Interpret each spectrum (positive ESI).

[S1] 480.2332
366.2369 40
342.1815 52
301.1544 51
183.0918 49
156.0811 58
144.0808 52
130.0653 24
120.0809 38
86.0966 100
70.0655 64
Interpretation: Best ion formula, uncertain: C23H34N3O8+. This scan alone may not settle the call. Confidence 0.72. It comes off at 174 s.
Peaks:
  70.0655 C4H8N+
  86.0966 C5H12N+
  130.0653 C9H8N+
  144.0808 C10H10N+
  156.0811 C11H10N+
  183.0918 C12H11N2+
  301.1544 C17H21N2O3+
  342.1815 C19H24N3O3+
  366.2369 C19H32N3O4+

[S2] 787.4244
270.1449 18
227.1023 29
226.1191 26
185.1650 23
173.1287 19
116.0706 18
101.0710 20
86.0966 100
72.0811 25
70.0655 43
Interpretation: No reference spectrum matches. Formula: undetermined. By mass alone: 116.0706 C5H10NO2+, 101.0710 C4H9N2O+, 86.0966 C5H12N+, 72.0811 C4H10N+, 70.0655 C4H8N+. It comes off at 174 s.

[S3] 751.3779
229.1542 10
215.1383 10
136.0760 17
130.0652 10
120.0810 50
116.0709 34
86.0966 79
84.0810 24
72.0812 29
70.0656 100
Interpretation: Likely formula C35H52N8O9 ([M+Na]+, ion C35H52N8NaO9+). Another ion of the same compound would help confirm this. Confidence 0.84. It comes off at 175 s.
Peaks:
  70.0656 C4H8N+
  72.0812 C4H10N+
  84.0810 C5H10N+
  86.0966 C5H12N+
  116.0709 C5H10NO2+
  130.0652 C9H8N+
  136.0760 C8H10NO+
  229.1542 C11H21N2O3+

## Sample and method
Organism: Mus musculus
Instrument: Q Exactive
Material: feces
Strain: C57BL/6N
Method: C18 UHPLC, Q Exactive, positive mode
Dataset: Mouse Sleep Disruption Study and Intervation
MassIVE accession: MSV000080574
